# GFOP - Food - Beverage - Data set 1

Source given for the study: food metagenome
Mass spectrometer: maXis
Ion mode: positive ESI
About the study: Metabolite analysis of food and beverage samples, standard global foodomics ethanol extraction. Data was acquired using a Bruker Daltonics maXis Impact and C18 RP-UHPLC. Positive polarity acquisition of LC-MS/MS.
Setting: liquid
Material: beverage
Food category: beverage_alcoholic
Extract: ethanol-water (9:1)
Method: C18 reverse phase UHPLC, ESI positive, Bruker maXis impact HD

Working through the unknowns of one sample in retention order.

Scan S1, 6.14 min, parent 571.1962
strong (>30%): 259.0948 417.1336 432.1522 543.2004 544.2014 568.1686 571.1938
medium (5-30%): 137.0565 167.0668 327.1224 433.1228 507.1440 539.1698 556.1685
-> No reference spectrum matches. Formula: undetermined. Mass differences fit CO to 543.2004.

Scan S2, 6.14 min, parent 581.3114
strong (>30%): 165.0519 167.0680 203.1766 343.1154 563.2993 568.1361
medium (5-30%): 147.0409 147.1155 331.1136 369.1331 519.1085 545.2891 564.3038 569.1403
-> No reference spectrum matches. Formula: undetermined. Mass differences fit H2O to 563.2993, 2 H2O to 545.2891. Fragments with one fitting formula: 147.1155 C11H15+.

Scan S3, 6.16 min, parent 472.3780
strong (>30%): 472.3773 [C30H50NO3+ precursor]
medium (5-30%): 436.3583 454.3664 [C30H48NO2+ loss of H2O] 455.3692
weak (<5%): 231.1720 236.1973 [C15H26NO+] 437.3557 456.3734
-> Best ion formula, uncertain: C30H50NO3+. Confidence 0.74.

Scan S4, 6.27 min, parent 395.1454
strong (>30%): 216.0739
medium (5-30%): 201.0499 [C10H10NaO3+ loss of C11H14O3] 217.0764
weak (<5%): 137.0595 186.0652 283.0551 395.1431 [C21H24NaO6+ precursor]
-> [M+Na]+ of C21H24O6; a weak lead is C=CCc1cc(OC)c(OC(C)C(O)c2ccc3c(c2)OCO3)c(OC)c1 or something close to it. Confidence 0.51.
Candidates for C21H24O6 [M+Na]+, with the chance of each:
  C=CCc1cc(OC)c(OC(C)C(O)c2ccc3c(c2)OCO3)c(OC)c1 (26%)
  none of these (74%)

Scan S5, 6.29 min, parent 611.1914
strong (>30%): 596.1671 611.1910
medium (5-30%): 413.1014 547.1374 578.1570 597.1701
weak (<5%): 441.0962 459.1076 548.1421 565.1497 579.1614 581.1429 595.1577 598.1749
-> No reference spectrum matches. Ranked ion formulas (unconfirmed): C26H36NaO15+ (97% of fragment height).

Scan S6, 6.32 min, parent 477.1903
strong (>30%): 477.1900 [C29H25N4O3+ precursor]
medium (5-30%): 325.1040 [C20H13N4O+ loss of C9H12O2] 339.1212 [C21H15N4O+ loss of C8H10O2] 340.1301 [C23H18NO2+ loss of C6H7N3O] 416.1605 461.1572 [C28H21N4O3+ loss of CH4] 462.1651
weak (<5%): 297.1120 [C19H13N4+ loss of C10H12O3] 311.0934 313.1024 [C19H13N4O+ loss of C10H12O2] 419.1406 444.1551 447.1342 463.1674
-> Best ion formula, uncertain: C29H25N4O3+. Class: Tetrapyrroles and derivatives. Confidence 0.54.
Candidates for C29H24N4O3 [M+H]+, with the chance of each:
  15-(2,3,4-trimethoxyphenyl)-21,22-dihydroporphyrin, COc1ccc(-c2c3nc(cc4ccc(cc5ccc(cc6nc2C=C6)[nH]5)[nH]4)C=C3)c(OC)c1OC (15%)
  5-(3,4,5-trimethoxyphenyl)-21,22-dihydroporphyrin, COc1cc(-c2c3ccc(cc4nc(cc5nc(cc6ccc2[nH]6)C=C5)C=C4)[nH]3)cc(OC)c1OC (9%)
  2-(3,4,5-trimethoxyphenyl)-21,22-dihydroporphyrin, COc1cc(-c2cc3cc4ccc(cc5nc(cc6nc(cc2[nH]3)C=C6)C=C5)[nH]4)cc(OC)c1OC (8%)
  15-(3,4,5-trimethoxyphenyl)-21,22-dihydroporphyrin, COc1cc(-c2c3nc(cc4ccc(cc5ccc(cc6nc2C=C6)[nH]5)[nH]4)C=C3)cc(OC)c1OC (7%)
  5-(3,4,5-trimethoxyphenyl)-21,23-dihydroporphyrin, COc1cc(-c2c3nc(cc4ccc(cc5nc(cc6ccc2[nH]6)C=C5)[nH]4)C=C3)cc(OC)c1OC (5%)
  none of these (56%)

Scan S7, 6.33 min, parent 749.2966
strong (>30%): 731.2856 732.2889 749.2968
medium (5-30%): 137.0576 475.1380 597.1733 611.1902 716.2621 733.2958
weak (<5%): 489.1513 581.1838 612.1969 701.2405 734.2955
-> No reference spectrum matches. Ranked ion formulas (unconfirmed): C37H49O16+ (94% of fragment height). If right, neutral C37H48O16, [M+H]+. If C37H49O16+: assigned ions: 731.2856 C37H47O15+, 611.1902 C28H35O15+, 597.1733 C27H33O15+, 475.1380 C20H27O13+, 137.0576 C8H9O2+.

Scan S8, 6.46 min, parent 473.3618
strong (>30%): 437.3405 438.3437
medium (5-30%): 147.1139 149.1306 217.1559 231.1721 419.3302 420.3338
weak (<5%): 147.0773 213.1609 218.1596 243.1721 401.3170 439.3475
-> The ion is C30H49O4+.

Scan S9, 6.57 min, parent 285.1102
strong (>30%): 137.0575 [C8H9O2+ loss of C9H8O2]
medium (5-30%): 109.0629 [C7H9O+ loss of C10H8O3] 138.0601 149.0578 [C9H9O2+ loss of C8H8O2] 161.0571 [C10H9O2+ loss of C7H8O2]
weak (<5%): 79.0521 [C6H7+] 159.1160
-> [M+H]+ of C17H16O4; a weak lead is 3,9-Dimethoxypterocarpan, COc1ccc2c(c1)OC1c3ccc(OC)cc3OCC21 or something close to it. Class: Isoflavonoids. Confidence 0.68.

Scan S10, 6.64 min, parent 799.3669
strong (>30%): 411.1768
medium (5-30%): 216.0736 412.1801
weak (<5%): 193.0837 [C11H13O3+] 194.0870 217.0788 413.1850
-> Best ion formula, uncertain: C44H56NaO12+. Confidence 0.70.

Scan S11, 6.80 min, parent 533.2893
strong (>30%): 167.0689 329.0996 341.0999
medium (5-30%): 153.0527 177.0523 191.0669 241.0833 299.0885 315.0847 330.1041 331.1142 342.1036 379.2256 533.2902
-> Best ion formula, uncertain: C26H46O9P+. This scan alone may not settle the call.

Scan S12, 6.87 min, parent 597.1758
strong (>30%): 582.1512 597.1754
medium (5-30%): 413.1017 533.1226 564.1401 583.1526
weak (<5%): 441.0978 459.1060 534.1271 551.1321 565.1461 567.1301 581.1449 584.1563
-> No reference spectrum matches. Ranked ion formulas (unconfirmed): C25H34NaO15+ (93% of fragment height).

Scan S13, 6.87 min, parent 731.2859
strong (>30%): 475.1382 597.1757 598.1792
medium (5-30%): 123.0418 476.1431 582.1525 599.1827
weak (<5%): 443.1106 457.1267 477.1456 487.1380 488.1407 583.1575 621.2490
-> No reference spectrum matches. Ranked ion formulas (unconfirmed): C37H47O15+ (97% of fragment height).

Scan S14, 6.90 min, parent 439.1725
strong (>30%): 216.0737
medium (5-30%): 201.0499 [C10H10NaO3+] 217.0777
weak (<5%): 176.0427 193.0868 202.0529 203.0649 213.0870 234.0824 439.1759
-> Ion C23H28NaO7+, likely [M+Na]+ of C23H28O7; structure open. Confidence 0.72.
Candidates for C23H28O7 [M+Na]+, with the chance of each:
  C=CCc1cc(OC)c(OC(C)C(O)c2ccc(OC(C)=O)c(OC)c2)c(OC)c1 (in silico) (18%)
  none of these (82%)

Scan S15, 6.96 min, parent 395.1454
strong (>30%): 216.0737 395.1454 [C21H24NaO6+ precursor]
medium (5-30%): 201.0499 [C10H10NaO3+ loss of C11H14O3] 217.0775
weak (<5%): 176.0420 234.0853 272.0561
-> [M+Na]+ of C21H24O6; a weak lead is C=CCc1cc(OC)c(OC(C)C(O)c2ccc3c(c2)OCO3)c(OC)c1 or something close to it. Confidence 0.51.
Candidates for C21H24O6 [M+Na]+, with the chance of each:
  C=CCc1cc(OC)c(OC(C)C(O)c2ccc3c(c2)OCO3)c(OC)c1 (32%)
  none of these (68%)

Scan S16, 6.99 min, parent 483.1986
strong (>30%): 193.0835 [C11H13O3+ from *Oc1c(OC)cc(CC=C)cc1OC]
medium (5-30%): 118.0392 133.0630 [C9H9O+] 150.0660 161.0579 [C10H9O2+] 165.0886 [C10H13O2+] 194.0879 208.1057 216.0732 425.1908
weak (<5%): 135.0752 [C7H12NaO+] 217.0756 423.1735 426.1981
-> [M+Na]+ of C25H32O8, probably C=CCc1cc(OC)c(OC(C)C(OC(C)=O)c2cc(OC)c(OC)c(OC)c2)c(OC)c1. Class: Benzene and substituted derivatives. Confidence 0.70.
Candidates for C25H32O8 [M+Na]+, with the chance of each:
  C=CCc1cc(OC)c(OC(C)C(OC(C)=O)c2cc(OC)c(OC)c(OC)c2)c(OC)c1 (70%)
  none of these (30%)

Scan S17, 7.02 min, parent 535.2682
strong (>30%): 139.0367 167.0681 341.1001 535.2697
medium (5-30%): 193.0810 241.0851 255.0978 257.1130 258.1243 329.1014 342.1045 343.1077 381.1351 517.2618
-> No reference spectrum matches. Formula: undetermined.

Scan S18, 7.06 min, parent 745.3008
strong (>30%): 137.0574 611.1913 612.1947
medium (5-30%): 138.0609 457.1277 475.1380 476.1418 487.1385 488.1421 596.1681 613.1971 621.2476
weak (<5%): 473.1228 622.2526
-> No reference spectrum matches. Ranked ion formulas (unconfirmed): C33H49N2O17+ (100% of fragment height).

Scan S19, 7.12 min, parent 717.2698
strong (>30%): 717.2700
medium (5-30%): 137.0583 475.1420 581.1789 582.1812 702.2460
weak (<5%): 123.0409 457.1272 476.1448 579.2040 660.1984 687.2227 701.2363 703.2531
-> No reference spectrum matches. Ranked ion formulas (unconfirmed): C34H46NaO15+ (100% of fragment height).

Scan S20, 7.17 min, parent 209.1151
strong (>30%): 107.0472 [C7H7O+ loss of C5H10O2] 119.0473 [C8H7O+ loss of C4H10O2] 121.0626 [C8H9O+ loss of C4H8O2] 135.0779 [C9H11O+ loss of C3H6O2] 147.0415 [C9H7O2+ loss of C3H10O] 147.0782 [C10H11O+ loss of C2H6O2] 148.0495 151.0729 [C9H11O2+ loss of C3H6O] 153.0525 [C8H9O3+ loss of C4H8] 163.0733 [C10H11O2+ loss of C2H6O] 178.0963 179.0678 [C10H11O3+ loss of C2H6] 181.0835 [C10H13O3+ loss of C2H4] 194.0912
-> Ion C12H17O3+, likely [M+H]+ of C12H16O3; structure open. Confidence 0.73.
Candidates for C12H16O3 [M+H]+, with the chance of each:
  Isoelemicin, CC=Cc1cc(OC)c(OC)c(OC)c1 (37%)
  alpha-Asarone, CC=Cc1cc(OC)c(OC)cc1OC (17%)
  none of these (46%)

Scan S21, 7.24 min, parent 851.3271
strong (>30%): 193.0838 [C11H13O3+] 377.1353 437.1560
medium (5-30%): 194.0872 378.1383 438.1594
weak (<5%): 165.0885 215.0653 216.0709 217.0793 355.1524 379.1375 395.1428 439.1591
-> [2M+Na]+ of C23H26O7; best candidate, uncertain: C=CCc1cc(OC)c(OC(C)C(OC(C)=O)c2ccc3c(c2)OCO3)c(OC)c1. This ion alone may not settle the call. Confidence 0.54.

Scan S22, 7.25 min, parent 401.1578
strong (>30%): 165.0529 [C9H9O3+] 179.0674 [C10H11O3+] 209.1152 [C12H17O3+ loss of C10H8O4]
medium (5-30%): 123.0404 153.0512 166.0566 178.0954 179.0314 [C9H7O4+] 181.0456 181.0854 [C10H13O3+] 193.0844 [C11H13O3+] 194.0927 201.0878 [C13H13O2+] 231.0992 [C14H15O3+ loss of C8H10O4]
-> Ion C22H25O7+, likely [M+H]+ of C22H24O7; structure open. Confidence 0.78.
Candidates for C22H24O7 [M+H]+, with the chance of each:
  3,4,3',4'-dimethylene-dioxy-5,5'-dimethoxy-7,7'-epoxylignan, COc1cc(C2OC(c3cc(OC)c4c(c3)OCO4)C(C)C2C)cc2c1OCO2 (40%)
  none of these (60%)

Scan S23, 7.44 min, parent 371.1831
strong (>30%): 165.0887 [C10H13O2+] 193.0835 [C11H13O3+ loss of C11H14O2]
medium (5-30%): 105.0681 [C8H9+] 118.0397 124.0492 133.0626 [C9H9O+] 135.0775 [C9H11O+] 150.0650 151.0726 [C9H11O2+] 161.0565 [C10H9O2+] 163.0723 [C10H11O2+] 178.0969 194.0872
weak (<5%): 162.0640
-> [M+H-H2O]+ of C22H28O6; a weak lead is C=CCc1cc(OC)c(OC(C)C(O)c2ccc(OC)c(OC)c2)c(OC)c1 or something close to it. Confidence 0.52.
Candidates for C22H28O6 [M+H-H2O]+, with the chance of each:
  C=CCc1cc(OC)c(OC(C)C(O)c2ccc(OC)c(OC)c2)c(OC)c1 (34%)
  C=CCc1cc(OC)c(OC(C)C(OC)c2ccc(O)c(OC)c2)c(OC)c1 (11%)
  none of these (55%)

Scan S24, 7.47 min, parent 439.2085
strong (>30%): 216.0736
medium (5-30%): 176.0425 201.0502 [C10H10NaO3+] 217.0770 439.2072 [C24H32NaO6+ precursor]
weak (<5%): 195.0976 [C9H16NaO3+] 201.0848 202.0519 203.0657 213.0851 218.0856 234.0857
-> [M+Na]+ of C24H32O6; a weak lead is C=CCc1cc(OC)c(OC(C)C(OC(C)C)c2ccc(O)c(OC)c2)c(OC)c1 or something close to it. Confidence 0.52.
Candidates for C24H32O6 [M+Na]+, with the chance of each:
  C=CCc1cc(OC)c(OC(C)C(OC(C)C)c2ccc(O)c(OC)c2)c(OC)c1 (31%)
  C=CCc1cc(OC)c(OC(C)C(OCC)c2ccc(OC)c(OC)c2)c(OC)c1 (in silico) (7%)
  none of these (62%)

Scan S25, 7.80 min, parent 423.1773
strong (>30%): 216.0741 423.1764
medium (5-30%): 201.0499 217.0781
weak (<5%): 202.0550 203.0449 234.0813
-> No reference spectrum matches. Ranked ion formulas (unconfirmed): C17H31N2O8S+ (100% of fragment height).

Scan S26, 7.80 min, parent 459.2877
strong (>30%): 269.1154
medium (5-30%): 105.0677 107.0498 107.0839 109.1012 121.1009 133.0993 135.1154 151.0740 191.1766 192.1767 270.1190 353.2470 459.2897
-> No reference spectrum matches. Formula: undetermined. Fragments with one fitting formula: 135.1154 C10H15+, 121.1009 C9H13+, 109.1012 C8H13+.

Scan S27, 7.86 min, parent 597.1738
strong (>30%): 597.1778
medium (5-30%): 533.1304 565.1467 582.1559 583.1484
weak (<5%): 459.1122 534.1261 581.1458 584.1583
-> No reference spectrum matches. Ranked ion formulas (unconfirmed): C26H33N2O12S+ (100% of fragment height). Mass differences fit CH4O to 565.1467.

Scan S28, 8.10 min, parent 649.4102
strong (>30%): 177.0523 [C10H9O3+]
medium (5-30%): 145.0238 147.1161 [C11H15+] 161.1278 177.1621 [C13H21+] 178.0542 189.1610 [C14H21+] 195.0621 [C10H11O4+] 201.1641 203.1768 [C15H23+] 215.1783 [C16H23+] 261.1830 [C17H25O2+] 437.3411 438.3383
-> [M+H]+ of C40H56O7; a weak lead is Eucalyptolic acid, COc1cc(C=CC(=O)OC2C(O)CC3(C)C(CCC4(C)C3CC=C3C5CC(C)(C)CCC5(C(=O)O)CCC34C)C2(C)C)ccc1O or something close to it. Confidence 0.52.

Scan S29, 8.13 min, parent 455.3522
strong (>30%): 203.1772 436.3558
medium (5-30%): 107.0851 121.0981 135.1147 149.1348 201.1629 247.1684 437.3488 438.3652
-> The ion is C30H47O3+. This scan alone may not settle the call.
